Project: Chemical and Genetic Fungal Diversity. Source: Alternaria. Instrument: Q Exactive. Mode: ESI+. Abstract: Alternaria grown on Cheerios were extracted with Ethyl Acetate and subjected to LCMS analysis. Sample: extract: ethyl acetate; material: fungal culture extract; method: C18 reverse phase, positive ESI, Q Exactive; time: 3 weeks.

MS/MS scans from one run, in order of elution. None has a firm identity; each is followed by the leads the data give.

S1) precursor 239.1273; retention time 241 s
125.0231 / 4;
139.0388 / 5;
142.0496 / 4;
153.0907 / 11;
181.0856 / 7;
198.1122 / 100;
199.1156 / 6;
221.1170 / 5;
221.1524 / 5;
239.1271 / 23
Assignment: Ion C13H19O4+, likely [M+H]+ of C13H18O4; structure open. Much of the strong signal is not assigned to this ion.

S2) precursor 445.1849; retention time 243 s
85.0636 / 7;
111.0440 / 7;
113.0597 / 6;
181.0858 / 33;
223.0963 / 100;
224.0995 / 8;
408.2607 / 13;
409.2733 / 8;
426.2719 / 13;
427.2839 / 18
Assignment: Best ion formula, uncertain: C24H29O8+. Confidence 0.78.
Fragment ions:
  111.0440 = C6H7O2+
  113.0597 = C6H9O2+
  181.0858 = C10H13O3+
  223.0963 = C12H15O4+

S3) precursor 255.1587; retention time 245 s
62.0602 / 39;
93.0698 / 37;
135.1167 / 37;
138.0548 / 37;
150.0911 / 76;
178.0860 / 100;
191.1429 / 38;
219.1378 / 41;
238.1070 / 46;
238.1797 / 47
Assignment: Ion C14H23O4+, likely [M+H]+ of C14H22O4; structure open. Confidence 0.76.
Fragment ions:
  93.0698 = C7H9+ loss of C7H14O4
  135.1167 = C10H15+ loss of C4H8O4
  191.1429 = C13H19O+ loss of CH2O2 + H2O
  219.1378 = C14H19O2+ loss of 2 H2O

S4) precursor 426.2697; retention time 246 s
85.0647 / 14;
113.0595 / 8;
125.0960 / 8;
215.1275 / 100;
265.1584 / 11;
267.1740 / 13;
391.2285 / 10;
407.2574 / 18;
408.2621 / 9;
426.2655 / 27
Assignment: Ion C19H40NO9+, likely [M+NH4]+ of C19H36O9; structure open. A better scan would help confirm this. Confidence 0.83.
Fragment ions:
  85.0647 = C5H9O+
  113.0595 = C6H9O2+
  125.0960 = C8H13O+
  215.1275 = C11H19O4+
  426.2655 = C19H40NO9+ precursor
Structure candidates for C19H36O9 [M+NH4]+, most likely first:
  13% O=C(O)CCCCCCCC(=O)OCCOCCOCCOCCOCCO (in silico)
  87% other

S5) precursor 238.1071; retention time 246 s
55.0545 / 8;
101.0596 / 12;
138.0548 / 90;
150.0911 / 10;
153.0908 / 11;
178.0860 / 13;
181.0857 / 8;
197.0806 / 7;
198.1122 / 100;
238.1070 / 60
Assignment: Ion C12H16NO4+, likely [M]+ of C12H16NO4; structure open. Confidence 0.77.
Fragment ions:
  55.0545 = C4H7+ loss of C8H9NO4
  101.0596 = C5H9O2+ loss of C7H7NO2
  138.0548 = C7H8NO2+ loss of C5H8O2
  150.0911 = C9H12NO+ loss of C3H4O3
  153.0908 = C9H13O2+ loss of C3H3NO2
  178.0860 = C10H12NO2+ loss of C2H4O2
  181.0857 = C10H13O3+ loss of C2H3NO
  197.0806 = C10H13O4+ loss of C2H3N
  238.1070 = C12H16NO4+ precursor
Structure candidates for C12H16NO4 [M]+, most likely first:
  12% COC(=O)c1ccc[n+](CCCCC(=O)O)c1 (in silico)
  88% other

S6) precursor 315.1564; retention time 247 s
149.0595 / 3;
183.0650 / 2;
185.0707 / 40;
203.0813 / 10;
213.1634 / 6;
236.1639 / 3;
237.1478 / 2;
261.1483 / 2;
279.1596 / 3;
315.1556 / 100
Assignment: Best ion formula, uncertain: C17H24NaO4+. This ion alone may not settle the call.

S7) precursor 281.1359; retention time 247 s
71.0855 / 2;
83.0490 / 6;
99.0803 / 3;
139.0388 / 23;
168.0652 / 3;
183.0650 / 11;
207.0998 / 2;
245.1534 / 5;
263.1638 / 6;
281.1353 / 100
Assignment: Best ion formula, uncertain: C13H22NaO5+. This ion alone may not settle the call. Confidence 0.88.
Fragment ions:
  71.0855 = C5H11+
  83.0490 = C5H7O+ loss of C8H15NaO4
  99.0803 = C6H11O+ loss of C7H11NaO4
  139.0388 = C7H7O3+ loss of C6H15NaO2
  183.0650 = C9H11O4+ loss of C4H11NaO
  207.0998 = C10H16NaO3+ loss of C3H6O2
  281.1353 = C13H22NaO5+ precursor

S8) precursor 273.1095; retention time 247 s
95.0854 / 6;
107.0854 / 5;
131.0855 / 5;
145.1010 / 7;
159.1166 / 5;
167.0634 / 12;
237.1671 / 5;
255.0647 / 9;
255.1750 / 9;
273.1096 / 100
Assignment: Low-mass fragments fit 159.1166 C12H15+, 145.1010 C11H13+, 131.0855 C10H11+, 107.0854 C8H11+, 95.0854 C7H11+.

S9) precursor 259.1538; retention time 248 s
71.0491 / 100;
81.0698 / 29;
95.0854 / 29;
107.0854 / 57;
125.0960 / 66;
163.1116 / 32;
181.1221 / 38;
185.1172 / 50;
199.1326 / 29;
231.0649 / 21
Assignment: Ion C13H23O5+, likely [M+H]+ of C13H22O5; structure open. Confidence 0.79.
Fragment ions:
  71.0491 = C4H7O+ loss of C9H16O4
  81.0698 = C6H9+ loss of C7H14O5
  95.0854 = C7H11+ loss of C6H12O5
  107.0854 = C8H11+ loss of C5H12O5
  125.0960 = C8H13O+ loss of C5H10O4
  163.1116 = C11H15O+ loss of C2H8O4
  181.1221 = C11H17O2+ loss of C2H6O3
  185.1172 = C10H17O3+ loss of C3H6O2
  199.1326 = C11H19O3+ loss of C2H4O2

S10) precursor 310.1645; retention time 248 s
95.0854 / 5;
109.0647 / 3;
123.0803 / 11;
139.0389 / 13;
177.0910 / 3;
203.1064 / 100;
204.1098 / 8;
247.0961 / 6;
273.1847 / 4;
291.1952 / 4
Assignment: Ion C16H24NO5+, likely [M+NH4]+ of C16H20O5; structure open. Confidence 0.80.
Fragment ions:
  95.0854 = C7H11+
  123.0803 = C8H11O+ loss of C8H13NO4
  139.0389 = C7H7O3+ loss of C9H17NO2
  203.1064 = C13H15O2+ loss of C3H9NO3
  247.0961 = C14H15O4+ loss of C2H9NO

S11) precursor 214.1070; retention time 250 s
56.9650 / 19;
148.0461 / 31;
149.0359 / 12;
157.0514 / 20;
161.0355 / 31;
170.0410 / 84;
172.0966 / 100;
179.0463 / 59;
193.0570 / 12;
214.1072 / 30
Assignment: Ion C10H16NO4+, likely [M+H]+ of C10H15NO4; structure open. Much of the strong signal is not assigned to this ion.

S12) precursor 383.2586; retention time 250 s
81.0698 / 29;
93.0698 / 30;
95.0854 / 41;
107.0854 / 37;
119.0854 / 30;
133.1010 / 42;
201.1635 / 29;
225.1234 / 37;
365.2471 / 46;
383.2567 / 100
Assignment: Mass differences fit H2O to 365.2471. Low-mass fragments fit 133.1010 C10H13+, 119.0854 C9H11+, 107.0854 C8H11+, 95.0854 C7H11+, 93.0698 C7H9+, 81.0698 C6H9+.

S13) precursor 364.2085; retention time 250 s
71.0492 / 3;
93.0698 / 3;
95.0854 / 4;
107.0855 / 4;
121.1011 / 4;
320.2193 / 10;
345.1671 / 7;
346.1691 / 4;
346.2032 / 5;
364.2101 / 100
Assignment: Best ion formula, uncertain: C18H31NNaO5+. This ion alone may not settle the call. Confidence 0.74.
Fragment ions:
  71.0492 = C4H7O+
  93.0698 = C7H9+
  95.0854 = C7H11+
  107.0855 = C8H11+
  320.2193 = C17H31NNaO3+ loss of CO2
  364.2101 = C18H31NNaO5+ precursor

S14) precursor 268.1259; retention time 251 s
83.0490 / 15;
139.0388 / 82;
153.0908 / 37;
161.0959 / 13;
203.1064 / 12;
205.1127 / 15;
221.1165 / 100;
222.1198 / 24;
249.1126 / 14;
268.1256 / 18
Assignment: Low-mass fragments fit 83.0490 C5H7O+.

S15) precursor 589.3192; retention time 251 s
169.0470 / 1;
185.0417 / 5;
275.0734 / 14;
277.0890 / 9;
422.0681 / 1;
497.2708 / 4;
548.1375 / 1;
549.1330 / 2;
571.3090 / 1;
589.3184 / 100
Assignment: Best ion formula, uncertain: C28H46N4NaO8+. This ion alone may not settle the call. Confidence 0.57.
Fragment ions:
  169.0470 = C6H10NaO4+
  185.0417 = C6H10NaO5+
  275.0734 = C9H16NaO8+
  277.0890 = C9H18NaO8+
  497.2708 = C22H40N3NaO8+•
  571.3090 = C28H44N4NaO7+ loss of H2O
  589.3184 = C28H46N4NaO8+ precursor

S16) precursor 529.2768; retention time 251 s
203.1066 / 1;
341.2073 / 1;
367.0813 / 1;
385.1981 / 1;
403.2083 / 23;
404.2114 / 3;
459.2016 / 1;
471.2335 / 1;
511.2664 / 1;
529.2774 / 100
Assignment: Ion C28H42NaO8+, likely [M+Na]+ of C28H42O8; structure open. Confidence 0.71.
Fragment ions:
  203.1066 = C13H15O2+
  385.1981 = C21H30NaO5+ loss of C7H12O3
  403.2083 = C21H32NaO6+ loss of C7H10O2
  471.2335 = C25H36NaO7+ loss of C3H6O
  511.2664 = C28H40NaO7+ loss of H2O
  529.2774 = C28H42NaO8+ precursor

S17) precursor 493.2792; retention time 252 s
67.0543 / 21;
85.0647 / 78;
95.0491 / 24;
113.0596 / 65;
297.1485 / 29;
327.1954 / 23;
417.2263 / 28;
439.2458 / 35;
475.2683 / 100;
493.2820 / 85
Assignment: Ion C27H41O8+, likely [M+H]+ of C27H40O8; structure open. Confidence 0.85.
Fragment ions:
  67.0543 = C5H7+
  85.0647 = C5H9O+
  95.0491 = C6H7O+
  113.0596 = C6H9O2+
  327.1954 = C21H27O3+ loss of C6H14O5
  417.2263 = C24H33O6+ loss of C3H8O2
  475.2683 = C27H39O7+ loss of H2O
  493.2820 = C27H41O8+ precursor

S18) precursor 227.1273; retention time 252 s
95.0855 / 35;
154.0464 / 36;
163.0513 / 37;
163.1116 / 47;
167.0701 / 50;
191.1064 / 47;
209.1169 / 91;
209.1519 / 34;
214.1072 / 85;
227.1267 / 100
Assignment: Ion C12H19O4+, likely [M+H]+ of C12H18O4; structure open. Confidence 0.84.
Fragment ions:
  95.0855 = C7H11+ loss of C5H8O4
  163.1116 = C11H15O+ loss of CH2O2 + H2O
  167.0701 = C9H11O3+ loss of C3H8O
  191.1064 = C12H15O2+ loss of 2 H2O
  209.1169 = C12H17O3+ loss of H2O
  227.1267 = C12H19O4+ precursor

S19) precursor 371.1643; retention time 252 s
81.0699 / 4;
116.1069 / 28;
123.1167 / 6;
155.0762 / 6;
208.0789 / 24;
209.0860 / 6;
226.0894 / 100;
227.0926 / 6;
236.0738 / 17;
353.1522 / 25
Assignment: Low-mass fragments fit 123.1167 C9H15+, 116.1069 C6H14NO+. Formula candidates: C17H27N2O5S+, score 0.12.

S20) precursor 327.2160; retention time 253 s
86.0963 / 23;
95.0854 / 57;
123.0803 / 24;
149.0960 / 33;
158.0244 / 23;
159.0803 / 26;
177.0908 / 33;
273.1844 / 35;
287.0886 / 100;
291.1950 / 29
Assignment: Mass differences fit 2 H2O to 291.1950, 3 H2O to 273.1844. Low-mass fragments fit 149.0960 C10H13O+, 123.0803 C8H11O+, 95.0854 C7H11+, 86.0963 C5H12N+. Possible markers: 86.0963 (leucine or isoleucine immonium).

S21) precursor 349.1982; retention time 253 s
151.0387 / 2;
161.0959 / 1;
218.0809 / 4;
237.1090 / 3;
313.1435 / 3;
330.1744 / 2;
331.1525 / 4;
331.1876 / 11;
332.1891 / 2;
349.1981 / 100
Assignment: Best ion formula, uncertain: C18H30NaO5+. Confidence 0.83.
Fragment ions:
  151.0387 = C8H7O3+ loss of C10H23NaO2
  161.0959 = C11H13O+ loss of C7H17NaO4
  237.1090 = C11H18NaO4+ loss of C7H12O
  331.1876 = C18H28NaO4+ loss of H2O
  349.1981 = C18H30NaO5+ precursor

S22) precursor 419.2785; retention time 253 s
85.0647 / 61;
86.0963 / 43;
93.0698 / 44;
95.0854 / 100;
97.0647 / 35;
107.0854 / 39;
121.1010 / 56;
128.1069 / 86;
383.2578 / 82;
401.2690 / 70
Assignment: Mass differences fit H2O to 401.2690, 2 H2O to 383.2578. Low-mass fragments fit 128.1069 C7H14NO+, 107.0854 C8H11+, 97.0647 C6H9O+, 95.0854 C7H11+, 93.0698 C7H9+, 86.0963 C5H12N+, 85.0647 C5H9O+. Possible markers: 86.0963 (leucine or isoleucine immonium).

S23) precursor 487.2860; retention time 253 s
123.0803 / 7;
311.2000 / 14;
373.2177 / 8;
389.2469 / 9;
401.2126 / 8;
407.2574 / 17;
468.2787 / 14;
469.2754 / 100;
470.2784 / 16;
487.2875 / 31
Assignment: Mass differences fit H2O to 469.2754. Low-mass fragments fit 123.0803 C8H11O+.

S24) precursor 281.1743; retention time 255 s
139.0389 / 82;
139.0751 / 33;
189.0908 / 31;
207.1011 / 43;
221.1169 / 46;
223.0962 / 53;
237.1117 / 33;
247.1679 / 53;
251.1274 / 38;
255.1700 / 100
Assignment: Composition C16H25O4+; not identified further. Confidence 0.92.
Fragment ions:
  139.0389 = C7H7O3+ loss of C9H18O
  139.0751 = C8H11O2+ loss of C8H14O2
  207.1011 = C12H15O3+ loss of C4H10O
  221.1169 = C13H17O3+ loss of C3H8O
  223.0962 = C12H15O4+ loss of C4H10
  237.1117 = C13H17O4+ loss of C3H8
  251.1274 = C14H19O4+ loss of C2H6
Structure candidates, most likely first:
  10% CC1CCCC=CC2CC(O)CC2C(O)C=CC(=O)O1 as [M+H]+
  4% Artemether, COC1OC2OC3(C)CCC4C(C)CCC(C1C)C24OO3 as [M+H-H2O]+
  3% Pestaloficiol G/H, CC(C)=CCC1C2=C(CC(O)C1O)C(=O)CC(C)(C)O2 as [M+H]+
  83% other

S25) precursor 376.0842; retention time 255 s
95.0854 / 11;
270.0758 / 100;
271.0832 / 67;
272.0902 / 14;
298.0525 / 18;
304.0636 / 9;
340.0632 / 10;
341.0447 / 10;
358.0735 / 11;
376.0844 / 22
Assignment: Best ion formula, uncertain: C18H18NO6S+. Confidence 0.56.
Fragment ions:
  95.0854 = C7H11+
  270.0758 = C15H12NO4+ loss of C3H6O2S
  271.0832 = C15H13NO4+•
  298.0525 = C16H12NO3S+ loss of C2H6O3
  304.0636 = C15H14NO4S+ loss of C3H4O2
  340.0632 = C18H14NO4S+ loss of 2 H2O
  358.0735 = C18H16NO5S+ loss of H2O
  376.0844 = C18H18NO6S+ precursor

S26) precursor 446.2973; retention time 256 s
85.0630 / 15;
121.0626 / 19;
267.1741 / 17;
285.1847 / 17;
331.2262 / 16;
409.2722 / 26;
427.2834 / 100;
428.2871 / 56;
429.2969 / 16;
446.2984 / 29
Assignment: Ion C27H41O5+, likely [M+H]+ of C27H40O5; structure open. Likely class: Steroids and steroid derivatives. What was isolated is the M+1 isotope of that ion. Confidence 0.89.

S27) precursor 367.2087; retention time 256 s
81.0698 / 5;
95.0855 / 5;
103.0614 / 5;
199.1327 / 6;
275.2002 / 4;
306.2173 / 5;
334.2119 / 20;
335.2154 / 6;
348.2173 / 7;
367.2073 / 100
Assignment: Best ion formula, uncertain: C18H32NaO6+. Confidence 0.50.
Fragment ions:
  81.0698 = C6H9+
  95.0855 = C7H11+
  199.1327 = C11H19O3+ loss of C7H13NaO3
  275.2002 = C18H27O2+ loss of H5NaO4
  367.2073 = C18H32NaO6+ precursor

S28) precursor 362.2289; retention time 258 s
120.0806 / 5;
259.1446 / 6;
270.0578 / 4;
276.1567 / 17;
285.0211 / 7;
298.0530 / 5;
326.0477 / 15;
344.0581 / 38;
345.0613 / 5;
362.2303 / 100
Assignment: Composition C19H33NNaO4+; not identified further. A better scan would help confirm this.

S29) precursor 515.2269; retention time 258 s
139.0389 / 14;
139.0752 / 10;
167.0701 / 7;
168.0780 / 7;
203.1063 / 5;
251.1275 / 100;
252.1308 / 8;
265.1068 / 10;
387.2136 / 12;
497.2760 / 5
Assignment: Best ion formula, uncertain: C28H35O9+. Confidence 0.51.
Fragment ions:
  139.0389 = C7H7O3+
  139.0752 = C8H11O2+
  167.0701 = C9H11O3+
  203.1063 = C13H15O2+
  251.1275 = C14H19O4+
  265.1068 = C14H17O5+

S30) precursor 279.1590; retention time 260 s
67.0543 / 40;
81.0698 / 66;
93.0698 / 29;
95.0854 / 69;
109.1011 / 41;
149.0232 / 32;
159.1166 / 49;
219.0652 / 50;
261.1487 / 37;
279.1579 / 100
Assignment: Ion C16H23O4+, likely [M+H]+ of C16H22O4; structure open. Confidence 0.72.
Fragment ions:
  67.0543 = C5H7+
  81.0698 = C6H9+ loss of C10H14O4
  93.0698 = C7H9+ loss of C9H14O4
  95.0854 = C7H11+ loss of C9H12O4
  109.1011 = C8H13+ loss of C8H10O4
  149.0232 = C8H5O3+ loss of C8H18O
  159.1166 = C12H15+ loss of C4H8O4
  261.1487 = C16H21O3+ loss of H2O
  279.1579 = C16H23O4+ precursor

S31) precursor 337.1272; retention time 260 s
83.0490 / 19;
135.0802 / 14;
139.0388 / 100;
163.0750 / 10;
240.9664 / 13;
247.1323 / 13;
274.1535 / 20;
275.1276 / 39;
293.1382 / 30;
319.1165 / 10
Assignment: Ion C17H21O7+, likely [M+H]+ of C17H20O7; structure open. Confidence 0.87.
Fragment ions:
  83.0490 = C5H7O+
  135.0802 = C9H11O+
  139.0388 = C7H7O3+ loss of C10H14O4
  163.0750 = C10H11O2+ loss of C7H10O5
  247.1323 = C15H19O3+ loss of C2H2O4
  275.1276 = C16H19O4+ loss of CH2O3
  293.1382 = C16H21O5+ loss of CO2
  319.1165 = C17H19O6+ loss of H2O

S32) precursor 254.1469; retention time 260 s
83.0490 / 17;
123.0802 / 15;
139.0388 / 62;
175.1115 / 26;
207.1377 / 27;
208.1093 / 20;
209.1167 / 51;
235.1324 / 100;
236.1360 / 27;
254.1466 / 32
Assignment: Low-mass fragments fit 83.0490 C5H7O+.

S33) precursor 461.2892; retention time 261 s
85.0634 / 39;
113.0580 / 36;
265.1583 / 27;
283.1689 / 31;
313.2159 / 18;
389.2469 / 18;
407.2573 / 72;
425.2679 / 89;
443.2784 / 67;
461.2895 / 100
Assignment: Ion C27H41O6+, likely [M+H]+ of C27H40O6; structure open. Confidence 0.76.
Fragment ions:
  283.1689 = C19H23O2+ loss of C8H18O4
  313.2159 = C21H29O2+ loss of C6H12O4
  389.2469 = C27H33O2+ loss of H8O4
  407.2573 = C27H35O3+ loss of 3 H2O
  425.2679 = C27H37O4+ loss of 2 H2O
  443.2784 = C27H39O5+ loss of H2O
  461.2895 = C27H41O6+ precursor

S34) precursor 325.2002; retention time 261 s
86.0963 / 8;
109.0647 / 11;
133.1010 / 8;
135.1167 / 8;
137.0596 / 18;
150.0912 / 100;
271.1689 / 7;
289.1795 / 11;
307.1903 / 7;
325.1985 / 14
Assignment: Best ion formula, uncertain: C18H29O5+. Much of the strong signal is not assigned to this ion.
